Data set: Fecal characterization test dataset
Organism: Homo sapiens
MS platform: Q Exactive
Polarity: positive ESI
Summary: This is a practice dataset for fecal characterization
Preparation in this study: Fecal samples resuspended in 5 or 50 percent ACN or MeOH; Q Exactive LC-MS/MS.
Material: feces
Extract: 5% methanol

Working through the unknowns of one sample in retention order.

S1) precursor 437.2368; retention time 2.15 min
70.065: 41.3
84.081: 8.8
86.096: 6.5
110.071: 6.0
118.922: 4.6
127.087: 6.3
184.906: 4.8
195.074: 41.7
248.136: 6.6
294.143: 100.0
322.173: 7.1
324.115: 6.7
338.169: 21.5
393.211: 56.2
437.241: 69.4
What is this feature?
Small ions: 127.087 C6H11N2O+, 110.071 C5H8N3+, 86.096 C5H12N+, 84.081 C5H10N+, 70.065 C4H8N+.

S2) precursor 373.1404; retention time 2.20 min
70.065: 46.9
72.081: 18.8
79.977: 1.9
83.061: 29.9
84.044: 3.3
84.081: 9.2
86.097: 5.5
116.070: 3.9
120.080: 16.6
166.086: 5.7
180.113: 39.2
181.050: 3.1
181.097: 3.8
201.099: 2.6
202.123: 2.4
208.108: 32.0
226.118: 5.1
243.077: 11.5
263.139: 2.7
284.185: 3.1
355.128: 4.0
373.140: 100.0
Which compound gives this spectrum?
Small ions: 166.086 C9H12NO2+, 120.080 C8H10N+, 116.070 C5H10NO2+, 86.097 C5H12N+, 84.081 C5H10N+, 84.044 C4H6NO+, 83.061 C4H7N2+, 72.081 C4H10N+, 70.065 C4H8N+.

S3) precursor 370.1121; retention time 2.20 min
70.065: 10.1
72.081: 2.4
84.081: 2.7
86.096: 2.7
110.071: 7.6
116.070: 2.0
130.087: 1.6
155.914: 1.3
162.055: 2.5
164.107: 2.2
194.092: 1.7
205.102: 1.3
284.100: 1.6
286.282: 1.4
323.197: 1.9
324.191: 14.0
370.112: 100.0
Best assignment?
Small ions: 164.107 C10H14NO+, 130.087 C6H12NO2+, 116.070 C5H10NO2+, 110.071 C5H8N3+, 86.096 C5H12N+, 84.081 C5H10N+, 72.081 C4H10N+, 70.065 C4H8N+.

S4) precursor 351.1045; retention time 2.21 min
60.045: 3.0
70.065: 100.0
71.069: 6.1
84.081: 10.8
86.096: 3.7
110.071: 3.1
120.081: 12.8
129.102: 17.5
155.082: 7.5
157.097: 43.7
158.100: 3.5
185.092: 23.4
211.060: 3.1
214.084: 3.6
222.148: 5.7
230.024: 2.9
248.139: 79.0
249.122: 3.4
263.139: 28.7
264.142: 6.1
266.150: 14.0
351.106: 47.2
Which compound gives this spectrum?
Small ions: 157.097 C7H13N2O2+, 155.082 C7H11N2O2+, 129.102 C6H13N2O+, 120.081 C8H10N+, 84.081 C5H10N+, 70.065 C4H8N+.

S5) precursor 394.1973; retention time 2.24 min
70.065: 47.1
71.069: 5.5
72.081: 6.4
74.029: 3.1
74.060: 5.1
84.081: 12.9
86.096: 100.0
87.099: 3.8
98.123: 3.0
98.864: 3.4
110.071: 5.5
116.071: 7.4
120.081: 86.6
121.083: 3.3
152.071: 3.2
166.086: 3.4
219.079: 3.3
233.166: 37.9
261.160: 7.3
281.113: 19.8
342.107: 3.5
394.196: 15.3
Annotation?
Tentatively Ile-Phe-Asp, CCC(C)C(N)C(=O)NC(Cc1ccccc1)C(=O)NC(CC(=O)O)C(=O)O or a related isomer (C19H27N3O6, [M+H]+). Class: Carboxylic acids and derivatives.
Fragment ions: 70.065: C4H8N+; 72.081: C4H10N+; 74.060: C3H8NO+; 84.081: C5H10N+; 86.096: C5H12N+; 110.071: C5H8N3+; 116.071: C5H10NO2+; 120.081: C8H10N+; 233.166: C14H21N2O+; 261.160: C15H21N2O2+; 281.113: C13H17N2O5+; 394.196: C19H28N3O6+ (precursor)
Candidates for C19H27N3O6 [M+H]+, with the chance of each: Ile-Phe-Asp, CCC(C)C(N)C(=O)NC(Cc1ccccc1)C(=O)NC(CC(=O)O)C(=O)O: 51%; Leu-Phe-Asp, CC(C)CC(N)C(=O)NC(Cc1ccccc1)C(=O)NC(CC(=O)O)C(=O)O: 9%; none of these: 40%

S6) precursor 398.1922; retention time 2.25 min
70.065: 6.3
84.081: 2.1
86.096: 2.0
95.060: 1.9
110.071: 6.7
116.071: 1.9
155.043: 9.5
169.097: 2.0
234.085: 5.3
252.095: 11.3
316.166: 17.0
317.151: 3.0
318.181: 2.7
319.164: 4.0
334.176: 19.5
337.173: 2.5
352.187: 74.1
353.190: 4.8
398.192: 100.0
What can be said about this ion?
Best ion formula, uncertain: C18H28N3O7+.
Fragment ions: 70.065: C4H8N+; 110.071: C5H8N3+; 316.166: C17H22N3O3+ (loss of CH6O4); 334.176: C17H24N3O4+ (loss of CH2O2 + H2O); 352.187: C17H26N3O5+ (loss of CH2O2); 398.192: C18H28N3O7+ (precursor)

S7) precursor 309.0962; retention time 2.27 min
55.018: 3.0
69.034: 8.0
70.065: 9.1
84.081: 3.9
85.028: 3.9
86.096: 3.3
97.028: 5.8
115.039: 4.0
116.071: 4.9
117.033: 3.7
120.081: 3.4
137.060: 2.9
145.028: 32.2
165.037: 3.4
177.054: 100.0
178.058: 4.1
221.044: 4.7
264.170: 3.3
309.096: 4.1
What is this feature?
Best ion formula, uncertain: C15H17O7+.
Fragment ions: 69.034: C4H5O+; 97.028: C5H5O2+; 145.028: C9H5O2+; 177.054: C10H9O3+; 221.044: C11H9O5+ (loss of C4H8O2); 309.096: C15H17O7+ (precursor)
Candidates for C15H18O8 [M+H-H2O]+, with the chance of each: COc1cc(C=CC(=O)OC2OC(CO)C(O)C2O)ccc1O: 5%; COc1cc(C=CC(=O)O)ccc1OC1OC(CO)C(O)C1O (in silico): 4%; 5-O-(trans-feruloyl)-arabinofuranose, COc1cc(C=CC(=O)OCC2OC(O)C(O)C2O)ccc1O: 4%; none of these: 87%

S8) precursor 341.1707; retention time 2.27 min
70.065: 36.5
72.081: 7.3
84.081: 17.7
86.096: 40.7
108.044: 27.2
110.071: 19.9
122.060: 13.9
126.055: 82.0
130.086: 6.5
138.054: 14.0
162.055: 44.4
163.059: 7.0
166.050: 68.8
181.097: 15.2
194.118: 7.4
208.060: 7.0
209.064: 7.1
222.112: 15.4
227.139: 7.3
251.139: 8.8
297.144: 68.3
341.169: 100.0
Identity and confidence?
Small ions: 138.054 C7H8NO2+, 130.086 C6H12NO2+, 126.055 C6H8NO2+, 122.060 C7H8NO+, 110.071 C5H8N3+, 108.044 C6H6NO+, 86.096 C5H12N+, 84.081 C5H10N+, 72.081 C4H10N+, 70.065 C4H8N+. Tentative formulas, best first: C16H25N2O6+ (score 0.29, explains 89%).

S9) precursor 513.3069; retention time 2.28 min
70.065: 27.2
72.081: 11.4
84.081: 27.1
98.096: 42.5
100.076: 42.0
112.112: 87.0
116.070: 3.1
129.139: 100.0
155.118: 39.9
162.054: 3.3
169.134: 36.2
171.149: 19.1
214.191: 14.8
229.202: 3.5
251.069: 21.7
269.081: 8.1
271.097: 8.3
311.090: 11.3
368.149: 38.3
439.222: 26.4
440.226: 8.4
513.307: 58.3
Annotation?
Small ions: 171.149 C9H19N2O+, 169.134 C9H17N2O+, 155.118 C8H15N2O+, 129.139 C7H17N2+, 112.112 C7H14N+, 100.076 C5H10NO+, 98.096 C6H12N+, 84.081 C5H10N+, 72.081 C4H10N+, 70.065 C4H8N+. Tentative formulas, best first: C28H41N4O5+ (score 0.12, explains 97%).

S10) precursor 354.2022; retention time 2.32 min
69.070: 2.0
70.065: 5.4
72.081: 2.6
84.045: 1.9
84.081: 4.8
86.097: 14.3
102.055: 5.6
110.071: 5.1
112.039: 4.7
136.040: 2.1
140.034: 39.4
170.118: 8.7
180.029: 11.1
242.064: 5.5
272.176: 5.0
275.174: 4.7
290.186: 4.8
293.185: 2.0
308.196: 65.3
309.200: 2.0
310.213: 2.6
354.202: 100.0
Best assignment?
Losses from the precursor: CH2O2 to 308.196. Tentative formulas, best first: C17H28N3O5+ (score 0.85, explains 89%). If right, neutral C17H27N3O5, [M+H]+. Under C17H28N3O5+: fragment formulas: 308.196 C16H26N3O3+, 290.186 C16H24N3O2+, 272.176 C16H22N3O+, 180.029 C8H6NO4+, 170.118 C9H16NO2+, 140.034 C6H6NO3+, 112.039 C5H6NO2+, 110.071 C5H8N3+, 102.055 C4H8NO2+, 86.097 C5H12N+, 84.081 C5H10N+, 72.081 C4H10N+, 70.065 C4H8N+.

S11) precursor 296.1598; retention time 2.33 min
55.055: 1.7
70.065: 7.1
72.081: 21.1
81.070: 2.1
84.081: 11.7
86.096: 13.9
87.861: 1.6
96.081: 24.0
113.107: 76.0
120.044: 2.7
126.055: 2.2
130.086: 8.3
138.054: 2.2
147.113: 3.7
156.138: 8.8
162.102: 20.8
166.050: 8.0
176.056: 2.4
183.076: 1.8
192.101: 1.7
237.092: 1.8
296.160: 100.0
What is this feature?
Likely formula C14H21N3O4 ([M+H]+, ion C14H22N3O4+).
Fragment ions: 70.065: C4H8N+; 72.081: C4H10N+; 84.081: C5H10N+; 86.096: C5H12N+; 96.081: C6H10N+; 113.107: C6H13N2+; 130.086: C6H12NO2+; 147.113: C6H15N2O2+; 156.138: C9H18NO+; 162.102: C9H12N3+; 166.050: C8H8NO3+; 296.160: C14H22N3O4+ (precursor)

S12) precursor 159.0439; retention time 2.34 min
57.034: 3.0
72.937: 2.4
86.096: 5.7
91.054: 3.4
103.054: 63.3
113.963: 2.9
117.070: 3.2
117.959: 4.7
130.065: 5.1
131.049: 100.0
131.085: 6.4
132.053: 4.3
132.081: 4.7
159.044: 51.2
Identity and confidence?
The ion is C10H7O2+. A better scan would help confirm this.
Fragment ions: 103.054: C8H7+ (loss of C2O2); 131.049: C9H7O+ (loss of CO); 159.044: C10H7O2+ (precursor)
Candidates for C10H6O2 [M+H]+, with the chance of each: 1,2-Naphthoquinone, O=C1C=Cc2ccccc2C1=O: 19%; 1,4-Naphthoquinone, O=C1C=CC(=O)c2ccccc21: 7%; 3-methylideneindene-1,2-dione, C=C1C(=O)C(=O)c2ccccc21: 5%; none of these: 69%

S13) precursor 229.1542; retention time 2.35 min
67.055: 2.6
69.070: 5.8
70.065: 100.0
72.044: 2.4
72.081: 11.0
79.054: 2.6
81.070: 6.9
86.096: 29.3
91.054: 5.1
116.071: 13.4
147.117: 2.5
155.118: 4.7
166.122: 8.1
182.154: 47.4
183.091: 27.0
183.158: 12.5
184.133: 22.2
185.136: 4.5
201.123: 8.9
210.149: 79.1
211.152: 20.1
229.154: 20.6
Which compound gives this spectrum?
Likely formula C11H20N2O3 ([M+H]+, ion C11H21N2O3+).

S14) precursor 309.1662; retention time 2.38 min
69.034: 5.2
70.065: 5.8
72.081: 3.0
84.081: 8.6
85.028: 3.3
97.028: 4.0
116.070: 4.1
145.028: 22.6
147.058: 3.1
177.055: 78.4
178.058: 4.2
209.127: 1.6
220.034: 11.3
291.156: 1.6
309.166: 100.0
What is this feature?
Small ions: 116.070 C5H10NO2+, 97.028 C5H5O2+, 84.081 C5H10N+, 70.065 C4H8N+, 69.034 C4H5O+.

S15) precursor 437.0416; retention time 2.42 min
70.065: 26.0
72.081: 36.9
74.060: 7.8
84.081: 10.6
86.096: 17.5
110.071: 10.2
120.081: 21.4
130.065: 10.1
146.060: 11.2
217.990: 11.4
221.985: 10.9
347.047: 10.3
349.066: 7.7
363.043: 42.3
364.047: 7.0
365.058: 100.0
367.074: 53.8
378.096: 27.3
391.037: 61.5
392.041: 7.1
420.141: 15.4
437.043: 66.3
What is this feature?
Losses from the precursor: CH2O2 to 391.037. Small ions: 130.065 C9H8N+, 120.081 C8H10N+, 110.071 C5H8N3+, 86.096 C5H12N+, 84.081 C5H10N+, 74.060 C3H8NO+, 72.081 C4H10N+, 70.065 C4H8N+.

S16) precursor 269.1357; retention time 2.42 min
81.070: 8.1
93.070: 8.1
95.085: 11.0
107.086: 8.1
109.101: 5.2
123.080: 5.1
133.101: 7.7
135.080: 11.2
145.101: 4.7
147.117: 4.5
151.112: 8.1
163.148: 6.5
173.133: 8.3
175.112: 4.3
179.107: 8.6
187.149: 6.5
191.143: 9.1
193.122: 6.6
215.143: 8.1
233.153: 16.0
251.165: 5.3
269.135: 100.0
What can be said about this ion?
Small ions: 145.101 C11H13+, 133.101 C10H13+, 109.101 C8H13+, 107.086 C8H11+, 95.085 C7H11+, 93.070 C7H9+, 81.070 C6H9+.

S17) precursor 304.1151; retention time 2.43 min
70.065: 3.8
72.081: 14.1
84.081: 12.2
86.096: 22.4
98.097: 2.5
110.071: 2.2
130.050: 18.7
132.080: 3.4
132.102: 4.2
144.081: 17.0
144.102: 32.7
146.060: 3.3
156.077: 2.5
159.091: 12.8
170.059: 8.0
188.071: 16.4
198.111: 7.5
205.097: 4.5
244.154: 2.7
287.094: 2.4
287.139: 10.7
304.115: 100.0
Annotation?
Tentatively COc1cc(CCC(=O)NCCCC(=O)O)ccc1O or a related isomer (C14H19NO5, [M+Na]+). Another ion of the same compound would help confirm this.
Fragment ions: 70.065: C4H8N+; 72.081: C4H10N+; 84.081: C5H10N+; 86.096: C5H12N+; 98.097: C6H12N+; 130.050: C5H8NO3+; 132.080: C9H10N+; 132.102: C6H14NO2+; 144.081: C10H10N+; 144.102: C7H14NO2+; 146.060: C9H8NO+; 156.077: C9H11NNa+; 170.059: C11H8NO+; 188.071: C11H10NO2+; 304.115: C14H19NNaO5+ (precursor)

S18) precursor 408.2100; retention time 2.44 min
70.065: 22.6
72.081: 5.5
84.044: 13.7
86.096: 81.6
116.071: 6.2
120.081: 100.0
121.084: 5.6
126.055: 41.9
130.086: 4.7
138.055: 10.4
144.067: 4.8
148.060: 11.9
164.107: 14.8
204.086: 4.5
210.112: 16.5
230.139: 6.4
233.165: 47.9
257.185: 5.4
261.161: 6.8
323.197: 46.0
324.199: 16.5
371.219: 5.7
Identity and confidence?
Tentatively Leu-Phe-Glu, CC(C)CC(N)C(=O)NC(Cc1ccccc1)C(=O)NC(CCC(=O)O)C(=O)O or a related isomer (C20H29N3O6, [M+H]+). Class: Polypeptides.
Fragment ions: 70.065: C4H8N+; 72.081: C4H10N+; 84.044: C4H6NO+; 86.096: C5H12N+; 116.071: C5H10NO2+; 120.081: C8H10N+; 126.055: C6H8NO2+; 130.086: C6H12NO2+; 138.055: C7H8NO2+; 148.060: C5H10NO4+; 164.107: C10H14NO+; 204.086: C8H14NO5+; 210.112: C11H16NO3+; 230.139: C11H20NO4+; 233.165: C14H21N2O+; 323.197: C17H27N2O4+ (loss of C3H3NO2)

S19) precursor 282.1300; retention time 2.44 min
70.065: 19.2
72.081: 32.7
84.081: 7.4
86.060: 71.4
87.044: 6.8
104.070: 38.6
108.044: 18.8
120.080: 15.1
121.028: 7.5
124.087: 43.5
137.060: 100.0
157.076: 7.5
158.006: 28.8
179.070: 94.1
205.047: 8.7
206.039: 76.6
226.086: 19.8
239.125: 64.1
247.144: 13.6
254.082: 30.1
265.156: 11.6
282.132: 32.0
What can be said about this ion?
Losses from the precursor: HNCO to 239.125. Small ions: 120.080 C8H10N+, 104.070 C4H10NO2+, 87.044 C4H7O2+, 86.060 C4H8NO+, 84.081 C5H10N+, 72.081 C4H10N+, 70.065 C4H8N+.

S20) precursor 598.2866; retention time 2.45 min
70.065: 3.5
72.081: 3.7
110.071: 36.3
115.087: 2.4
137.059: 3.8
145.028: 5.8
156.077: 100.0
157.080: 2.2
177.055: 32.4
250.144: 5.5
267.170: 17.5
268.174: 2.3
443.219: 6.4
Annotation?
Small ions: 156.077 C6H10N3O2+, 110.071 C5H8N3+. Tentative formulas, best first: C30H40N5O8+ (score 0.20, explains 97%).

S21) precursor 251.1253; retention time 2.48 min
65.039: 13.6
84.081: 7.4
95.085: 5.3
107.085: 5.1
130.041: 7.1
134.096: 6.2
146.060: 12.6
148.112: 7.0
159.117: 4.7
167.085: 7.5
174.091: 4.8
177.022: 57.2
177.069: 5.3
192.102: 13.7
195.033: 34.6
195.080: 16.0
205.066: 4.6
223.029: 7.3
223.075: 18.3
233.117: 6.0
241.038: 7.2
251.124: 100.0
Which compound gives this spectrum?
Small ions: 148.112 C10H14N+, 134.096 C9H12N+, 107.085 C8H11+, 95.085 C7H11+, 84.081 C5H10N+, 65.039 C5H5+.

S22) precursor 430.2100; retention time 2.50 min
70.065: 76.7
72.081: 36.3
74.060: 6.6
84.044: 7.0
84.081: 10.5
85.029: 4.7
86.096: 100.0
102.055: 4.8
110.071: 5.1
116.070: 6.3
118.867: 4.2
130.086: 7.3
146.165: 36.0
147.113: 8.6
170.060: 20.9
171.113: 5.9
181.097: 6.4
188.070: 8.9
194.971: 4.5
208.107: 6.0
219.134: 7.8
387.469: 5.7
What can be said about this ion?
Small ions: 171.113 C8H15N2O2+, 147.113 C6H15N2O2+, 146.165 C7H20N3+, 130.086 C6H12NO2+, 116.070 C5H10NO2+, 110.071 C5H8N3+, 86.096 C5H12N+, 84.081 C5H10N+, 84.044 C4H6NO+, 74.060 C3H8NO+, 72.081 C4H10N+, 70.065 C4H8N+.
